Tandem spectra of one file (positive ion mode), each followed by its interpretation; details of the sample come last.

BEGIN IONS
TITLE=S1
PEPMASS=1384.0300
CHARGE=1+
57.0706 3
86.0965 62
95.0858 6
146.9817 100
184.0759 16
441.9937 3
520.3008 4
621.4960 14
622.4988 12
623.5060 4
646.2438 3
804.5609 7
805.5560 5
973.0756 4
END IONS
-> Small ions: 95.0858 C7H11+, 86.0965 C5H12N+. Eluted at 375 s.

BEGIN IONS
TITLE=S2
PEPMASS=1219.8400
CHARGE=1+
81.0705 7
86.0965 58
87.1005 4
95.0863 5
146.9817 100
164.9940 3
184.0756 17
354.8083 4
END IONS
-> Small ions: 95.0863 C7H11+, 86.0965 C5H12N+, 81.0705 C6H9+. Eluted at 447 s.

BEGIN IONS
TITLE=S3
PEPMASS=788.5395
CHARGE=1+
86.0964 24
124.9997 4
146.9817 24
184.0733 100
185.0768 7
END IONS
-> Likely the lipid PS 36:2 (C42H78NO10P, [M+H]+). Eluted at 401 s.
Fragment ions: 86.0964: C5H12N+; 124.9997: C2H6O4P+; 184.0733: C5H15NO4P+

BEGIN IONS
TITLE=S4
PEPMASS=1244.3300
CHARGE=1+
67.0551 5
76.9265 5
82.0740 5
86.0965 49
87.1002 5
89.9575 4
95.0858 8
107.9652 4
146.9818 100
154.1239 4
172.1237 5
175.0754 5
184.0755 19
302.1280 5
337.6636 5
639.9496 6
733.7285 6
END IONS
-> Small ions: 95.0858 C7H11+, 86.0965 C5H12N+. Eluted at 394 s.

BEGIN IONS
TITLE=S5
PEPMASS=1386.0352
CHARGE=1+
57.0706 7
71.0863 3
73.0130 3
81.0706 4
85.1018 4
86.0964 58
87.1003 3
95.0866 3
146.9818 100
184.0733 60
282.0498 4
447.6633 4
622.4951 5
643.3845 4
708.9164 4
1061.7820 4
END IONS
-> Small ions: 86.0964 C5H12N+, 57.0706 C4H9+. Eluted at 369 s.

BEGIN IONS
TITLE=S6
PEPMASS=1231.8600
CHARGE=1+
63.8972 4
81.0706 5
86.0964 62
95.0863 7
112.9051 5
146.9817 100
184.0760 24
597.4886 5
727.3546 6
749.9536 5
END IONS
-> Small ions: 95.0863 C7H11+, 86.0964 C5H12N+. Eluted at 399 s.

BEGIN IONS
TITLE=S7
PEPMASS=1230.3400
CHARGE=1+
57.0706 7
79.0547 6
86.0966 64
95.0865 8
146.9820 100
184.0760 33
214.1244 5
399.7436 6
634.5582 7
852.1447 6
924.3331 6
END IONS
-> Small ions: 95.0865 C7H11+, 86.0966 C5H12N+, 79.0547 C6H7+, 57.0706 C4H9+. Eluted at 380 s.

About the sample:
Sample origin: Homo sapiens
MS platform: Q Exactive
Preparation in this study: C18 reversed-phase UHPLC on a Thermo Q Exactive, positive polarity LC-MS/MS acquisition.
Material: blood plasma
Method: C18 RP-UHPLC, positive mode, Q Exactive
Project: ONR HumanStudy
Repository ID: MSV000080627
